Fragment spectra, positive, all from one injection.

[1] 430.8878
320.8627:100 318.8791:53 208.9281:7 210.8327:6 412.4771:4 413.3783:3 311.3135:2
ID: Likely inorganic or metal-containing ion. A better scan would help confirm this. Retention time: 78.8 min.

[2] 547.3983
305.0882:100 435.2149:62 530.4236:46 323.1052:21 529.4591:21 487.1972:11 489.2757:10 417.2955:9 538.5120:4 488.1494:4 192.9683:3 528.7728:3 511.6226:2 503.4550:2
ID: Ion formula probably C33H55O6+. A better scan would help confirm this. Much of the strong signal is not assigned to this ion. Retention time: 78.7 min.

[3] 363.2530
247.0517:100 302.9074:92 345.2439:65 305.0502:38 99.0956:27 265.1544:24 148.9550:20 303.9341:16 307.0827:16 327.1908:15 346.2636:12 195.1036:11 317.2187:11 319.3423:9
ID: Ion formula probably C22H35O4+. Much of the strong signal is not assigned to this ion. Retention time: 79.0 min.

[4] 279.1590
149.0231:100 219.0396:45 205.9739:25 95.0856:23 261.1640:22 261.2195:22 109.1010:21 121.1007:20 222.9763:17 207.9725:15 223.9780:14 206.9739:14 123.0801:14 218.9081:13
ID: Ion C16H23O4+, likely [M+H]+ of C16H22O4; structure open. Retention time: 79.4 min.

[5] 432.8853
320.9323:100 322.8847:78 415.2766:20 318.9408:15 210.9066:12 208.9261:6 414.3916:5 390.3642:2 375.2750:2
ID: Likely inorganic or metal-containing ion. A better scan would help confirm this. Retention time: 78.9 min.

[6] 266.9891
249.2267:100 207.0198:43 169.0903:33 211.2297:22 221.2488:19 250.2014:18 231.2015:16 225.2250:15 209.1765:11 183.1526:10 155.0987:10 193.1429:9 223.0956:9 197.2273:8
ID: Likely inorganic or metal-containing ion. A better scan would help confirm this. Retention time: 79.2 min.

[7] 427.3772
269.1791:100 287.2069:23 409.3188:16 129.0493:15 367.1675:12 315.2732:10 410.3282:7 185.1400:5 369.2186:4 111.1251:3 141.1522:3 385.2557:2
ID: Composition C26H51O4+; not identified further. A better scan would help confirm this. Much of the strong signal is not assigned to this ion. Retention time: 79.4 min.

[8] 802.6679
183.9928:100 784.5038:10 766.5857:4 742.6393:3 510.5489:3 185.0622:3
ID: Ion formula probably C46H93NO7P+. A better scan would help confirm this. Retention time: 78.7 min.
Assigned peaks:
- 183.9928 = C7H5O4P+•

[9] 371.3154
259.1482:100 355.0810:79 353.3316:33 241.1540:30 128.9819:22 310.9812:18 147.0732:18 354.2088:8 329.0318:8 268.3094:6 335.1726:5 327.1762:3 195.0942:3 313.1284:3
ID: Composition C22H43O4+; not identified further. A better scan would help confirm this. Much of the strong signal is not assigned to this ion. Retention time: 78.9 min.

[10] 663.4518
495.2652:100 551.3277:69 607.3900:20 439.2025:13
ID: [M+H]+ of C42H63O4P, probably Tris(2,4-di-tert-butylphenyl)phosphate, CC(C)(C)c1ccc(OP(=O)(Oc2ccc(C(C)(C)C)cc2C(C)(C)C)Oc2ccc(C(C)(C)C)cc2C(C)(C)C)c(C(C)(C)C)c1. Likely class: Organic phosphoric acids and derivatives. Retention time: 79.1 min.
Candidates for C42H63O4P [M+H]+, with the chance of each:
- Tris(2,4-di-tert-butylphenyl)phosphate, CC(C)(C)c1ccc(OP(=O)(Oc2ccc(C(C)(C)C)cc2C(C)(C)C)Oc2ccc(C(C)(C)C)cc2C(C)(C)C)c(C(C)(C)C)c1: 80%
- tris(3,5-ditert-butylphenyl) phosphate, CC(C)(C)c1cc(OP(=O)(Oc2cc(C(C)(C)C)cc(C(C)(C)C)c2)Oc2cc(C(C)(C)C)cc(C(C)(C)C)c2)cc(C(C)(C)C)c1: 4%
- other: 16%
Assigned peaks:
- 439.2025 = C26H32O4P+
- 495.2652 = C30H40O4P+
- 551.3277 = C34H48O4P+
- 607.3900 = C38H56O4P+ (loss of C4H8)

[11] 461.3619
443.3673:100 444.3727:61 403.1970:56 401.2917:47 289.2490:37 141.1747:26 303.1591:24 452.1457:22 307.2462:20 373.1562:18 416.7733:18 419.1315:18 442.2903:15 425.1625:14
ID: Ion formula probably C29H49O4+. A better scan would help confirm this. Much of the strong signal is not assigned to this ion. Retention time: 78.8 min.

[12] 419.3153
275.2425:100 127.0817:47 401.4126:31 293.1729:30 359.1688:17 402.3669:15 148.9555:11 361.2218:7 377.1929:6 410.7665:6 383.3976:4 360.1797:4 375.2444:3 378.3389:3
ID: Ion formula probably C26H43O4+. A better scan would help confirm this. Much of the strong signal is not assigned to this ion. Retention time: 79.4 min.

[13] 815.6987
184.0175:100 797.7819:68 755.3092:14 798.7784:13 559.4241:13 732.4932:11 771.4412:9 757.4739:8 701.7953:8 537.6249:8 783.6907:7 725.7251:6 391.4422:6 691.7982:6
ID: Ion formula probably C47H96N2O6P+. A better scan would help confirm this. Retention time: 79.2 min.

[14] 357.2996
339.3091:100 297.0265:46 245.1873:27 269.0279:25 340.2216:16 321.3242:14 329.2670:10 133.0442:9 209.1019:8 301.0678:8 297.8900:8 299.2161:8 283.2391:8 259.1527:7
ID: Ion formula probably C21H41O4+. Retention time: 79.5 min.

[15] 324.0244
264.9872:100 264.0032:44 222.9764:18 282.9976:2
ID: Neutral losses: C2H4O2 to 264.0032. Tentative formulas, best first: C11H12NNaO7P+ (100% of fragment height); C6H16NO10P2+ (100% of fragment height). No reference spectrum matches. Retention time: 79.5 min.

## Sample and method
Organism or sample type: Homo sapiens
MS platform: LTQ Orbitrap Velos
Time: 48 h
Extract: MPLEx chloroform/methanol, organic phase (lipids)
Strain: Calu-3
Treatment: pandemic H1N1 influenza virus (Cal04)
Method: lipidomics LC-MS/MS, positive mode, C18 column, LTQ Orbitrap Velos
Material: cultured lung cells, lipid extract
Title: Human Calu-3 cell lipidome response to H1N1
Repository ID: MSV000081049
